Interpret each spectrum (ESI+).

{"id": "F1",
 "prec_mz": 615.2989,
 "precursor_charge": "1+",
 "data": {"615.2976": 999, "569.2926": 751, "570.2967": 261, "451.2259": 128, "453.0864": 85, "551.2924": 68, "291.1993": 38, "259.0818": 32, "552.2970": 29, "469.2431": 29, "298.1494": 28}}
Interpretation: Candidate ion formulas, none certain: C33H42F3N4O2S+ (79% of fragment height). tR 205 s.

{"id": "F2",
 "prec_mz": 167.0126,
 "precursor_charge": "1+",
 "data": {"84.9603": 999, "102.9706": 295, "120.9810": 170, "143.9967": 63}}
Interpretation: Reads as inorganic or metal-containing ion. tR 229 s.

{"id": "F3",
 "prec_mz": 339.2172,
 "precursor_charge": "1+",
 "data": {"289.1800": [999, "C18H25O3+ (loss of CH6O2)"], "135.0804": [961, "C9H11O+"], "81.0713": 799, "163.0754": [673, "C10H11O2+ (loss of C9H20O3)"], "93.0703": [616, "C7H9+"], "137.0960": [613, "C9H13O+"], "95.0860": [583, "C7H11+"], "97.1016": [574, "C7H13+"], "125.0963": [574, "C8H13O+"], "239.1315": 538, "107.0858": [521, "C8H11+"], "109.1016": [415, "C8H13+"], "133.0649": [407, "C9H9O+"], "119.0872": 406, "121.1016": [395, "C9H13+"], "133.1014": [388, "C10H13+"], "95.0507": 355, "189.1151": 328, "321.2112": 322, "83.0868": 310, "159.1187": 298, "145.1030": 281, "271.1737": 281, "79.0556": 276, "307.1956": 271, "247.2101": 265, "91.0556": 259, "151.1136": 243}}
Interpretation: Ion formula probably C19H31O5+. Another ion of the same compound would help confirm this. tR 300 s.

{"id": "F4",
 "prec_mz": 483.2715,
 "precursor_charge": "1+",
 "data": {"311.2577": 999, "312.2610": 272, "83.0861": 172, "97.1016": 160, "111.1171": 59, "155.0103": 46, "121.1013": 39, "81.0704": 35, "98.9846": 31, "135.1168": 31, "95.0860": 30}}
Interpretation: Composition C22H44O9P+; not identified further. tR 309 s.

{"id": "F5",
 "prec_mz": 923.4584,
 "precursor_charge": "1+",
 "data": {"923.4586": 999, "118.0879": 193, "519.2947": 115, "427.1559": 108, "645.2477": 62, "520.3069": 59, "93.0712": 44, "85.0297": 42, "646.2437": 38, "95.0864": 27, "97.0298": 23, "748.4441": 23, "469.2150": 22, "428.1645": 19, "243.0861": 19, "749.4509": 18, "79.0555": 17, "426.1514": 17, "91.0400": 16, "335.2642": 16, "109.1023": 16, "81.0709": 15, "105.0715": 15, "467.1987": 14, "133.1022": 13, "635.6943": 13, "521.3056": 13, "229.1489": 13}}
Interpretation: Ion formula probably C45H72NaO18+. Another ion of the same compound would help confirm this. tR 312 s.

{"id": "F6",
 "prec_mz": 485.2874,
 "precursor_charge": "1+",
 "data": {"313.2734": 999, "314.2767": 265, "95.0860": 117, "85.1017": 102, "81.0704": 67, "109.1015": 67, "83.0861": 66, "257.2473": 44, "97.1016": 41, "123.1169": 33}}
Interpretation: Composition C22H46O9P+; not identified further. tR 313 s.

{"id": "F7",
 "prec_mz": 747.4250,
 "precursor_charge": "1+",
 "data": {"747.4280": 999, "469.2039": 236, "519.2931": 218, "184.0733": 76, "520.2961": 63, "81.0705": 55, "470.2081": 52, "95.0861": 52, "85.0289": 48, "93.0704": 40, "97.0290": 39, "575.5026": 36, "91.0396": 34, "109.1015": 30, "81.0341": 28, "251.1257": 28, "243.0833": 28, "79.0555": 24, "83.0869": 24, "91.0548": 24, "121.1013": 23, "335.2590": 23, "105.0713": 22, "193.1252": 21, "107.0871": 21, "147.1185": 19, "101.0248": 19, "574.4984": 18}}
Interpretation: Fragments with one fitting formula: 121.1013 C9H13+, 109.1015 C8H13+, 97.0290 C5H5O2+, 95.0861 C7H11+, 93.0704 C7H9+, 91.0548 C7H7+, 91.0396 C3H7O3+, 85.0289 C4H5O2+, 81.0705 C6H9+, 81.0341 C5H5O+. tR 325 s.

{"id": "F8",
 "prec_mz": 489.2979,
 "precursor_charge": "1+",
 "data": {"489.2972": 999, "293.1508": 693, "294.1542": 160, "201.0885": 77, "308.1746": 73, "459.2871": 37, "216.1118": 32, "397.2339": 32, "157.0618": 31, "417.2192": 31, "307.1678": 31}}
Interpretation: C30H42NaO4+; most likely C30H42O4 as [M+Na]+. No structure assigned. tR 328 s.

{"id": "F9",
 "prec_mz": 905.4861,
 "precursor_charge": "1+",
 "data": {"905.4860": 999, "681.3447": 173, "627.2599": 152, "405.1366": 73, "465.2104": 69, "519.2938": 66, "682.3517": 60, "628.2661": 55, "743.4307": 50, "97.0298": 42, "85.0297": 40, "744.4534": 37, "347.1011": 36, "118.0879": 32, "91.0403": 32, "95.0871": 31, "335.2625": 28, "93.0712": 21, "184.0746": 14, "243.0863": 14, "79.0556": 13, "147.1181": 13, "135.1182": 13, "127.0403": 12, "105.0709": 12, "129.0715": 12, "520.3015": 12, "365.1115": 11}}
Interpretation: Ion formula probably C46H74NaO16+. Another ion of the same compound would help confirm this. tR 328 s.

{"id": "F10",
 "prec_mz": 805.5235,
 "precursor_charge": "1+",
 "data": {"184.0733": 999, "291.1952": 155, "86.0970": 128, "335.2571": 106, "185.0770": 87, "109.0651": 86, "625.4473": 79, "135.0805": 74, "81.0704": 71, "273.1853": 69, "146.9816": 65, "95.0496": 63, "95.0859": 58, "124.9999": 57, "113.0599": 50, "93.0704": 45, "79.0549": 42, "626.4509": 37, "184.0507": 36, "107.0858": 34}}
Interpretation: Fragments with one fitting formula: 135.0805 C9H11O+, 109.0651 C7H9O+, 95.0859 C7H11+, 95.0496 C6H7O+, 86.0970 C5H12N+, 81.0704 C6H9+. tR 338 s.

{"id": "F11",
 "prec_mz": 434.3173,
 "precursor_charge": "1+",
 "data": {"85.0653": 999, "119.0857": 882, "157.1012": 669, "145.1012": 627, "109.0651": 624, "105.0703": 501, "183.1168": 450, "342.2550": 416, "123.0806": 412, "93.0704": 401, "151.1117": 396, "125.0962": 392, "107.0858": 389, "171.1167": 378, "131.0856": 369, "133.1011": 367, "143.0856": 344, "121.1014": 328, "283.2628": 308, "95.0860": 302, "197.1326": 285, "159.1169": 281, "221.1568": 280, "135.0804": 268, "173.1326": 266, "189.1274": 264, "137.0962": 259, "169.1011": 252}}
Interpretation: Candidate ion formulas, none certain: C28H40N3O+ (100% of fragment height). Fragments with one fitting formula: 173.1326 C13H17+, 171.1167 C13H15+, 169.1011 C13H13+, 159.1169 C12H15+, 157.1012 C12H13+, 151.1117 C10H15O+, 145.1012 C11H13+, 143.0856 C11H11+, 137.0962 C9H13O+, 135.0804 C9H11O+, 133.1011 C10H13+, 131.0856 C10H11+, 125.0962 C8H13O+, 123.0806 C8H11O+, 121.1014 C9H13+, 119.0857 C9H11+, 109.0651 C7H9O+, 107.0858 C8H11+, 105.0703 C8H9+, 95.0860 C7H11+, 93.0704 C7H9+, 85.0653 C5H9O+. tR 351 s.

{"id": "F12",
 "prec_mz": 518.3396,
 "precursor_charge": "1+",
 "data": {"363.1717": [999, "C20H28O4P+ (loss of C10H21N)"], "419.2344": [502, "C24H36O4P+ (loss of C6H13N)"], "307.1091": [499, "C16H20O4P+"], "251.0464": 296, "475.2968": [237, "C28H44O4P+ (loss of C2H5N)"], "364.1752": 68, "308.1132": 44, "420.2364": 38}}
Interpretation: Ion formula probably C30H49NO4P+. tR 372 s.

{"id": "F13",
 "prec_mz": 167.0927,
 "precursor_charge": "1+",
 "data": {"125.0823": [999, "C5H9N4+ (loss of C2H2O)"], "167.0949": [141, "C7H11N4O+ precursor"], "124.0871": [126, "C6H10N3+ (loss of HNCO)"], "87.0446": 83, "150.1024": 81, "109.0776": 67, "126.0860": 57, "111.0919": [56, "C6H11N2+ (loss of CN2O)"], "122.0716": 38, "126.1044": 32}}
Interpretation: Ion formula probably C7H11N4O+. This spectrum alone may not be enough to confirm it. tR 455 s.
Ranked candidates for C7H10N4O [M+H]+: CC(=O)Nc1nc(C)nc(C)n1 (in silico), p=4% | CC(=O)Nc1nnc(C)c(C)n1 (in silico), p=4% | N-[6-(methylamino)pyrimidin-4-yl]acetamide, CNc1cc(NC(C)=O)ncn1, p=3% | not listed, p=89%

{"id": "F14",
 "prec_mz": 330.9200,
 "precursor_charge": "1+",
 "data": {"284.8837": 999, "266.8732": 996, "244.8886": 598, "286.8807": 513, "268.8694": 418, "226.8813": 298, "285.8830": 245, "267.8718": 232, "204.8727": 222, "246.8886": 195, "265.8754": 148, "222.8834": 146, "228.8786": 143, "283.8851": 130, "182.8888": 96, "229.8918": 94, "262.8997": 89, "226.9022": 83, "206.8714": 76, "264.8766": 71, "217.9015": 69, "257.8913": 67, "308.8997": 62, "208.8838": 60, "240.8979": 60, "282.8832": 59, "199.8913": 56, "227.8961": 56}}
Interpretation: Reads as inorganic or metal-containing ion. tR 470 s.

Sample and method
Species: Zea mays
Instrument: Q-Exactive
Method: Q-Exactive LC-MS/MS
Health: healthy
Title: 3D-Maize I
MassIVE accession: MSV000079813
